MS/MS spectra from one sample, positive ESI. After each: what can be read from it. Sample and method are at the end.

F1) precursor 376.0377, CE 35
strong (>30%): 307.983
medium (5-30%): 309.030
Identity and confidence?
Ion formula probably C15H17Cl3N3O2+. This scan alone may not settle the call. Some main peaks are unassigned, so the spectrum may be mixed. It comes off at 1692 s.

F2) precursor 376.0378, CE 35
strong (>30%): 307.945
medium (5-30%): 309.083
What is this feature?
Ion formula probably C15H17Cl3N3O2+. This scan alone may not settle the call. Some main peaks are unassigned, so the spectrum may be mixed. It comes off at 1689 s.

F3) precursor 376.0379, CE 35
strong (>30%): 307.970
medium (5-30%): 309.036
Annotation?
Ion formula probably C15H17Cl3N3O2+. This scan alone may not settle the call. Some main peaks are unassigned, so the spectrum may be mixed. It comes off at 1690 s.

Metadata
Organism listed for the study: Cucurbita maxima
Acquired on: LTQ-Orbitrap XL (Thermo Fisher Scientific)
This injection: isolate: KDRI2022_SE67_CM0001; organism: Cucurbita maxima; tissue: fruit; treatment: raw
Project: LC-MS analysis of boiled squash
